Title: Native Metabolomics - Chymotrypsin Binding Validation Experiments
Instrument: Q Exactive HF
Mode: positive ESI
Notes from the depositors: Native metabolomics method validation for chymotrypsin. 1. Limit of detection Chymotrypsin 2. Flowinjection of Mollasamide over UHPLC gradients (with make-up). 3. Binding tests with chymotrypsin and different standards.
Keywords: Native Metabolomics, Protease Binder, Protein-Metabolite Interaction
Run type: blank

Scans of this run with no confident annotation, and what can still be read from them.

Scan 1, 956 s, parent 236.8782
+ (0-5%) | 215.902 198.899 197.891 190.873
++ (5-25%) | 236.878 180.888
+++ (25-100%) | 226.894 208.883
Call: Likely inorganic or metal-containing ion.

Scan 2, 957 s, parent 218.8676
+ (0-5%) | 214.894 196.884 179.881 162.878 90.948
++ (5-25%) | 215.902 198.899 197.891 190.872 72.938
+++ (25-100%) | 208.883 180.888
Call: Likely inorganic or metal-containing ion.

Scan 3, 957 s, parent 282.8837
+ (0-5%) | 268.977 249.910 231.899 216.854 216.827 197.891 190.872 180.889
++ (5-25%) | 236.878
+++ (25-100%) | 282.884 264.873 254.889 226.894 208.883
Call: Likely inorganic or metal-containing ion.

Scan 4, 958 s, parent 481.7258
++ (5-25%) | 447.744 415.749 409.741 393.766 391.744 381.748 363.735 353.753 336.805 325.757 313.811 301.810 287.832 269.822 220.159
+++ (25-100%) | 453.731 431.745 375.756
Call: Likely inorganic or metal-containing ion.

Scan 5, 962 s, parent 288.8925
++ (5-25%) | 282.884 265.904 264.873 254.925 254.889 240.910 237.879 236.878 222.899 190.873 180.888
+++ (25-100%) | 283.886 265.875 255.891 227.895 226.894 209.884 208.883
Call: Likely inorganic or metal-containing ion.

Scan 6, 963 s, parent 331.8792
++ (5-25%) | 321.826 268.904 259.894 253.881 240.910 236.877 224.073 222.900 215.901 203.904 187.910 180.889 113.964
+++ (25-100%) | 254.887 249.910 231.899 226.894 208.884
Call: Likely inorganic or metal-containing ion.

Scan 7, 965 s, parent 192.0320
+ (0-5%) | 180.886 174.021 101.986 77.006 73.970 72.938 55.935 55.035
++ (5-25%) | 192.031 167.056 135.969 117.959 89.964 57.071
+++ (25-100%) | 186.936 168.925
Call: Likely inorganic or metal-containing ion.

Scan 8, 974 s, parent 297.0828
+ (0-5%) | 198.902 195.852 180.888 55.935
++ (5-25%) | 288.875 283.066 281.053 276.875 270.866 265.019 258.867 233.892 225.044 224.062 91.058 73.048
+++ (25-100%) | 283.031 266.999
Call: Probably not a sample metabolite as such: iron adduct ion, FeC10H25O4S+.

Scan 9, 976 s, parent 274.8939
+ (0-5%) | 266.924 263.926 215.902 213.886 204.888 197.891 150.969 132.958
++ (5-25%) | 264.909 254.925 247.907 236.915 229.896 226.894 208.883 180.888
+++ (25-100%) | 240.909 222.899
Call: Likely inorganic or metal-containing ion.

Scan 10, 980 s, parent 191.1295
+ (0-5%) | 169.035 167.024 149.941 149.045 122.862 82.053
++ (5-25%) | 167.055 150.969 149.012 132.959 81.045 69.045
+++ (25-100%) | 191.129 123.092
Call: Best ion formula, uncertain: C10H15N4+. This spectrum alone may not be enough to confirm it.
Peak assignments: 69.045 C3H5N2+ loss of C7H10N2 | 81.045 C4H5N2+ loss of C6H10N2 | 123.092 C7H11N2+ loss of C3H4N2 | 191.129 C10H15N4+ precursor
Possible structures for C10H14N4 [M+H]+ (probability): 1-(4-imidazol-1-ylbutyl)imidazole, c1cn(CCCCn2ccnc2)cn1, p=47% | 2-[4-(1H-imidazol-2-yl)butyl]-1H-imidazole, c1c[nH]c(CCCCc2ncc[nH]2)n1, p=4% | not listed, p=49%

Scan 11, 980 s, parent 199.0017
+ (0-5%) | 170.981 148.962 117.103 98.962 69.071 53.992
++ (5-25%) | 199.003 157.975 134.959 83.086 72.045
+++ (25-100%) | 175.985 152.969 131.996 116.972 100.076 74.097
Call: Likely inorganic or metal-containing ion.

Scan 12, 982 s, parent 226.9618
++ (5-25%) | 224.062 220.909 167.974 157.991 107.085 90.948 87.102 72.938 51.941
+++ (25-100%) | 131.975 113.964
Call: Likely inorganic or metal-containing ion.

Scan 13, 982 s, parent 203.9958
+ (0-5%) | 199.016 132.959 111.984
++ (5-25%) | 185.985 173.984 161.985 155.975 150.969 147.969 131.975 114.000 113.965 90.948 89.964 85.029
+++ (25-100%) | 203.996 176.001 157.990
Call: Neutral losses: CO to 176.001, CH2O2 to 157.990. No confident formula. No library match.

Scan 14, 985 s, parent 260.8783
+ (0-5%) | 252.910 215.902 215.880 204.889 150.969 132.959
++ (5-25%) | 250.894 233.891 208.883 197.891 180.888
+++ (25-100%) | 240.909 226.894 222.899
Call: Likely inorganic or metal-containing ion.

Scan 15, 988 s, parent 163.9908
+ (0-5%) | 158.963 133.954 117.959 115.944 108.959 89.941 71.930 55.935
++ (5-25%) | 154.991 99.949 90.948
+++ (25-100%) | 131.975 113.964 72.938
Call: Likely inorganic or metal-containing ion.
